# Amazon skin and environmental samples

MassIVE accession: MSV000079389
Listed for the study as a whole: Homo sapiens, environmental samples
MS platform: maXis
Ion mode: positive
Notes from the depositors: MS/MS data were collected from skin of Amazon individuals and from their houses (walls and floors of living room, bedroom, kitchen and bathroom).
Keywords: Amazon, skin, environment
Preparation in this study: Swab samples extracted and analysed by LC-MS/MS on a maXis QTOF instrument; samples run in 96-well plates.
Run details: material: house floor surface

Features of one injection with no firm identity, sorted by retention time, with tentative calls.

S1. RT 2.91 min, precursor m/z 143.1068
(125.0967 | 1000) (C8H13O+); (143.1057 | 681) (precursor); (97.1015 | 339) (C7H13+); (126.0975 | 249); (116.0619 | 188); (91.0295 | 152); (85.0647 | 149) (C5H9O+); (107.0867 | 147); (125.0624 | 138); (83.0853 | 134) (C6H11+); (100.0153 | 134); (124.9935 | 109); (124.0794 | 106); (97.0631 | 93)
Call: Ion C8H15O2+, likely [M+H]+ of C8H14O2; structure open.
Chance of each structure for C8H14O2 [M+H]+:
CCCC1CCCC(=O)O1 (0.16)
gamma-Octanolactone, CCCCC1CCC(=O)O1 (0.09)
4-butyloxolan-2-one, CCCCC1COC(=O)C1 (0.03)
not listed (0.72)

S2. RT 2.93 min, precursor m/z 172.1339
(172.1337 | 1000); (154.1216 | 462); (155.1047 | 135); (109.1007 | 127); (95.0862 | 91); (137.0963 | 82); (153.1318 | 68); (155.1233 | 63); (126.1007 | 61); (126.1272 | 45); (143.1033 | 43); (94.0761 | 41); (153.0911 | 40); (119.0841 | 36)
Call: Ion formula C9H18NO2+; adduct and structure open. A better scan would help confirm this.

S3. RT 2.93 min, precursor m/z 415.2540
(415.2549 | 1000) (precursor); (133.0864 | 607) (C6H13O3+ from *CCOCCOCCO); (177.1126 | 490) (C8H17O4+ from *CCOCCOCCOCCO); (89.0598 | 444) (C4H9O2+ from *CCOCCO); (215.1403 | 119); (221.1402 | 117); (281.1367 | 110); (216.1308 | 108); (309.1836 | 96); (371.2333 | 94); (170.1195 | 75); (413.2161 | 72); (283.1663 | 70); (225.1187 | 67)
Call: Likely Nonaethylene glycol, OCCOCCOCCOCCOCCOCCOCCOCCOCCO (C18H38O10, [M+H]+). Class: Organooxygen compounds.
Chance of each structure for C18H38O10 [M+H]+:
Nonaethylene glycol, OCCOCCOCCOCCOCCOCCOCCOCCOCCO (0.80)
OCCOCCOCCOCC(COCCO)COCCOCCOCCO (0.06)
OCCOCCOCCOCCOCCOCC(O)CCC(CO)(CO)CO (0.04)
not listed (0.10)

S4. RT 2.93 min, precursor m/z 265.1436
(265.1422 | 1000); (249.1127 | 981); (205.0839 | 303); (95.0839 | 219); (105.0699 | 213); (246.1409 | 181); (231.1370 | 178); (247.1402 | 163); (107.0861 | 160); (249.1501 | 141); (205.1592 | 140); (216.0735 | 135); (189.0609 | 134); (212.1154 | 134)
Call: Ion formula C15H21O4+; adduct and structure open.

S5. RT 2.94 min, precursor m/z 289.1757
(246.1691 | 1000) (C12H24NO4+); (154.1230 | 843) (C9H16NO+); (271.1636 | 322) (C13H23N2O4+); (273.1331 | 143); (197.1298 | 135); (157.0868 | 129) (C8H13O3+); (229.0842 | 125); (229.1450 | 125) (C12H21O4+); (253.1392 | 109); (172.1328 | 107) (C9H18NO2+); (211.1334 | 107) (C12H19O3+); (111.0802 | 106) (C7H11O+); (230.1193 | 105); (227.1355 | 103)
Call: Ion formula probably C13H25N2O5+.

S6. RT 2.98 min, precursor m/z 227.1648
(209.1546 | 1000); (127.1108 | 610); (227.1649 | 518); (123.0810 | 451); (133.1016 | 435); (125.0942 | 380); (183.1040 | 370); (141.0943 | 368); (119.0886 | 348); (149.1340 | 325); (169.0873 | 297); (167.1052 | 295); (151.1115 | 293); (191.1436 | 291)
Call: Ion formula C13H23O3+; adduct and structure open.

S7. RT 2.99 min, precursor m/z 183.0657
(183.0660 | 1000) (precursor); (155.0708 | 623) (C8H11O3+); (123.0441 | 538) (C7H7O2+); (95.0494 | 152) (C6H7O+); (140.0459 | 140) (C7H8O3+•); (165.0921 | 102); (124.0474 | 86); (123.0799 | 79); (167.1073 | 63); (156.1374 | 49); (156.0717 | 47); (137.0933 | 44); (141.9616 | 43); (125.0607 | 41) (C7H9O2+)
Call: [M+H]+ of C9H10O4; best candidate, uncertain: Syringaldehyde, COc1cc(C=O)cc(OC)c1O.
Chance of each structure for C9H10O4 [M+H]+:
Syringaldehyde, COc1cc(C=O)cc(OC)c1O (0.68)
not listed (0.32)

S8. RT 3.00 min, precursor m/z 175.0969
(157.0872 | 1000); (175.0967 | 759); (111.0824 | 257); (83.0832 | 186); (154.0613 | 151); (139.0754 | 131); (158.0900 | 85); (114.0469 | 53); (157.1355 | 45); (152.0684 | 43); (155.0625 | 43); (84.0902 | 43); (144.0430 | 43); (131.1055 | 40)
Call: Ion formula C8H15O4+; adduct and structure open. A better scan would help confirm this.

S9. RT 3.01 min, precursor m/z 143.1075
(143.1068 | 1000) (precursor); (125.0964 | 744) (C8H13O+); (97.1021 | 738) (C7H13+); (107.0871 | 257); (83.0833 | 248); (99.0435 | 143) (C5H7O2+); (100.1147 | 104); (83.0471 | 103); (98.1000 | 100); (135.0659 | 96); (126.0972 | 90); (101.0228 | 88); (103.0743 | 87); (84.9621 | 85)
Call: Ion formula C8H15O2+; adduct and structure open. A better scan would help confirm this.
Chance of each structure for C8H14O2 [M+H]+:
CCCC1CCCC(=O)O1 (0.26)
gamma-Octanolactone, CCCCC1CCC(=O)O1 (0.05)
6,7-dimethyloxepan-2-one, CC1CCCC(=O)OC1C (0.04)
not listed (0.65)

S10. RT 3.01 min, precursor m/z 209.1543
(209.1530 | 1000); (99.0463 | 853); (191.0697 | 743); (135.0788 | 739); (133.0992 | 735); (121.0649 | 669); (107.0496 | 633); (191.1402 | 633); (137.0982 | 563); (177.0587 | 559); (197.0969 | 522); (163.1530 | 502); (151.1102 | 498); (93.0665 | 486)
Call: Ion formula C13H21O2+; adduct and structure open. Much of the strong signal is not assigned to this ion.

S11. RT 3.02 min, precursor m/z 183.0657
(183.0648 | 1000) (precursor); (123.0444 | 485) (C7H7O2+); (155.0701 | 473) (C8H11O3+); (95.0497 | 271) (C6H7O+); (140.0475 | 237) (C7H8O3+•); (123.0849 | 98); (96.0501 | 81); (124.0485 | 80); (165.0911 | 77); (119.0891 | 60); (156.1382 | 52); (156.0760 | 47); (165.0490 | 45); (155.1077 | 42)
Call: Ion C9H11O4+, likely [M+H]+ of C9H10O4; structure open. A better scan would help confirm this.
Chance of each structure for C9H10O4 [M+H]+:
Syringaldehyde, COc1cc(C=O)cc(OC)c1O (0.29)
2-hydroxy-3,4-dimethoxybenzaldehyde, COc1ccc(C=O)c(O)c1OC (0.04)
4,5-dihydroxy-2-methoxy-3-methylbenzaldehyde, COc1c(C=O)cc(O)c(O)c1C (0.03)
not listed (0.64)

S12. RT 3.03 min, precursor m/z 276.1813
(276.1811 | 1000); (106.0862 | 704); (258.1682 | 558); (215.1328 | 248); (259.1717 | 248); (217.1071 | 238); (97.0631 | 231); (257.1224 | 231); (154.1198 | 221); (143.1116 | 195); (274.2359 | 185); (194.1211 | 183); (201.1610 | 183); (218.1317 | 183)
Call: Ion C13H26NO5+, likely [M+H]+ of C13H25NO5; structure open. Much of the strong signal is not assigned to this ion.

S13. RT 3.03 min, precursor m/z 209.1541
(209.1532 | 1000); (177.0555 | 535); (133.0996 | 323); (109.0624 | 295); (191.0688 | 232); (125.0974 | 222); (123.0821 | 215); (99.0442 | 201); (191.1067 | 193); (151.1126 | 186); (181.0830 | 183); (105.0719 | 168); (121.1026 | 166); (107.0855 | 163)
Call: Ion formula C13H21O2+; adduct and structure open. A better scan would help confirm this. Much of the strong signal is not assigned to this ion.

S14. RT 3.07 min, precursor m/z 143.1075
(125.0967 | 1000) (C8H13O+); (143.1077 | 518) (precursor); (97.1016 | 415) (C7H13+); (107.0872 | 154); (126.1002 | 94); (83.0854 | 80) (C6H11+); (98.1020 | 65); (140.0484 | 42); (81.0704 | 39); (104.0170 | 39); (104.1225 | 39); (113.9641 | 35); (101.0978 | 34); (103.0239 | 33)
Call: Ion C8H15O2+, likely [M+H]+ of C8H14O2; structure open. A better scan would help confirm this.
Chance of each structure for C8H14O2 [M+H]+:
gamma-Octanolactone, CCCCC1CCC(=O)O1 (0.09)
CCCC1CCCC(=O)O1 (0.04)
not listed (0.87)

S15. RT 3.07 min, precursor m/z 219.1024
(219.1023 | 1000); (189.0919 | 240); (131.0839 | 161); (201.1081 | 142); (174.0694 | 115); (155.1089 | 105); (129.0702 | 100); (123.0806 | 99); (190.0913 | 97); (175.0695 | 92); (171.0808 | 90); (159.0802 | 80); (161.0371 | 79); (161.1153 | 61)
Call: Ion formula probably C13H15O3+.

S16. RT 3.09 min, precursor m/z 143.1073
(125.0969 | 1000) (C8H13O+); (97.1013 | 792) (C7H13+); (143.1077 | 598) (precursor); (79.0556 | 144); (107.0868 | 136); (85.0629 | 124); (83.0869 | 106); (81.0727 | 83); (113.9790 | 68); (101.1018 | 65); (94.0202 | 64); (125.0625 | 64); (96.0873 | 61); (97.1317 | 59)
Call: Ion C8H15O2+, likely [M+H]+ of C8H14O2; structure open. A better scan would help confirm this.

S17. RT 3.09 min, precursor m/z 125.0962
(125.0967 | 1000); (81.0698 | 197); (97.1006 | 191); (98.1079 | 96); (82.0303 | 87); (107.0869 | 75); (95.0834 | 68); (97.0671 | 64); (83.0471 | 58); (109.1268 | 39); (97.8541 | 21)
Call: Ion C8H13O+, likely [M+H]+ of C8H12O; structure open.

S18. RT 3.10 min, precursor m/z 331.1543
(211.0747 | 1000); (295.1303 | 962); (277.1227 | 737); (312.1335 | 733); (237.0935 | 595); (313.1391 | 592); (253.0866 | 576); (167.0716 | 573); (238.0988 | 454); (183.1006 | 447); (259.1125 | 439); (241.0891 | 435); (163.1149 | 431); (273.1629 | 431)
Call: Ion formula C19H23O5+; adduct and structure open. A better scan would help confirm this.

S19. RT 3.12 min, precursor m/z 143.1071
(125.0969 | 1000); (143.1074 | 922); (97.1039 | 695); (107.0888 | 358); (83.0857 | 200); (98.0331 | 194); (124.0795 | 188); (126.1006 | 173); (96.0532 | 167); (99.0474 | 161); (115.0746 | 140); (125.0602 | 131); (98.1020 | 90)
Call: Ion formula C8H15O2+; adduct and structure open. A better scan would help confirm this.

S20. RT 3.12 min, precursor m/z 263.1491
(245.1387 | 1000) (C12H21O5+); (227.1291 | 953) (C12H19O4+); (189.1117 | 470) (C9H17O4+); (171.1007 | 445) (C9H15O3+); (125.0975 | 381); (227.1661 | 301); (97.1011 | 228) (C7H13+); (228.1284 | 185); (247.1338 | 145); (119.0891 | 125); (107.0841 | 117); (181.1204 | 114); (228.1772 | 111); (151.1154 | 108)
Call: Ion C12H23O6+, likely [M+H]+ of C12H22O6; structure open.

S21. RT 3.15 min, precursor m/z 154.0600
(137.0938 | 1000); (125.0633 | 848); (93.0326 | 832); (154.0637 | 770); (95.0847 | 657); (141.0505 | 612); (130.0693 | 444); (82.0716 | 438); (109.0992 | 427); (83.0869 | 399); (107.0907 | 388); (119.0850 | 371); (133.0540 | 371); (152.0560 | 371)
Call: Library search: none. Formula: undetermined.

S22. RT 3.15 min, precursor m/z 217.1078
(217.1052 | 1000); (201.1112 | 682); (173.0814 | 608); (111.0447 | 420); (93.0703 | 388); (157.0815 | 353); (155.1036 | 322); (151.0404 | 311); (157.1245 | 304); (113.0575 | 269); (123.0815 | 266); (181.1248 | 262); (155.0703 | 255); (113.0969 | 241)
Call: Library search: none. Formula candidates: C10H17O5+ (39% of fragment height). By mass alone: 113.0969 C7H13O+, 111.0447 C6H7O2+, 93.0703 C7H9+.

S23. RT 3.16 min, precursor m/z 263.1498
(227.1263 | 1000) (C12H19O4+); (245.1380 | 984) (C12H21O5+); (125.0968 | 410) (C8H13O+); (171.1012 | 400) (C9H15O3+); (209.1537 | 274); (189.1160 | 270); (97.0997 | 237); (227.1631 | 219); (205.0833 | 168); (228.1300 | 151); (232.0679 | 137); (217.0847 | 135); (190.0598 | 118); (99.0435 | 113) (C5H7O2+)
Call: Tentatively the lipid MG 9:1;O2 (C12H22O6, [M+H]+). A better scan would help confirm this.

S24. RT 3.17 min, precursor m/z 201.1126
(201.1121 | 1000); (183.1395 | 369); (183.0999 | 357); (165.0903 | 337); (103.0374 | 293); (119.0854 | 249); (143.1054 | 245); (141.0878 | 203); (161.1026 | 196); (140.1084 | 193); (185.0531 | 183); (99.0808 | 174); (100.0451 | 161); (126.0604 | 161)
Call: Ion formula C10H17O4+; adduct and structure open. A better scan would help confirm this. Much of the strong signal is not assigned to this ion.

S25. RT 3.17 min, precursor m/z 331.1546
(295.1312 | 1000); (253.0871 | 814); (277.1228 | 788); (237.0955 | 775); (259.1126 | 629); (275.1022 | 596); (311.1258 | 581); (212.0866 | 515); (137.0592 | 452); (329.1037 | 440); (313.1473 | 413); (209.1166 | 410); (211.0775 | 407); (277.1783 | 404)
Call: Ion C19H23O5+, likely [M+H]+ of C19H22O5; structure open.

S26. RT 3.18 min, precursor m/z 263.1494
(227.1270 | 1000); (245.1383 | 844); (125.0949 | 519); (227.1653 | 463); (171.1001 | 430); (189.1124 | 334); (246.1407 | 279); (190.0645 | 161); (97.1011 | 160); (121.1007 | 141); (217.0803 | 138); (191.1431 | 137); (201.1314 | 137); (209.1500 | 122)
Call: Probably MG 9:1;O2, C12H22O6, as [M+H]+.

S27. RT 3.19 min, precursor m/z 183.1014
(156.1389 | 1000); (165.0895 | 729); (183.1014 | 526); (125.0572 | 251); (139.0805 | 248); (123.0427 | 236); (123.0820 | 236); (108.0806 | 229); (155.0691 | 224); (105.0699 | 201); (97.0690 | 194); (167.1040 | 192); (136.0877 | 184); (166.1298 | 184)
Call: Ion formula C10H15O3+; adduct and structure open. Much of the strong signal is not assigned to this ion.

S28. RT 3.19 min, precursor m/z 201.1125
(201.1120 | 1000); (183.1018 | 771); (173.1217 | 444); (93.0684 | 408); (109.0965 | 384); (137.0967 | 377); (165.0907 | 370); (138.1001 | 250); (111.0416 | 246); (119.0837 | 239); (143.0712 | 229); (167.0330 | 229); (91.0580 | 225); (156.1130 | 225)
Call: Ion formula C10H17O4+; adduct and structure open. Much of the strong signal is not assigned to this ion.

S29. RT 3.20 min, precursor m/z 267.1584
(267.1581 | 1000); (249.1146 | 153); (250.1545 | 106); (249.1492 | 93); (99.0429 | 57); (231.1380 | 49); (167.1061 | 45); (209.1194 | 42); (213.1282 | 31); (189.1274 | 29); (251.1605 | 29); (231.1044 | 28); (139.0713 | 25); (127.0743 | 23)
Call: Ion formula C15H23O4+; adduct and structure open. A better scan would help confirm this.
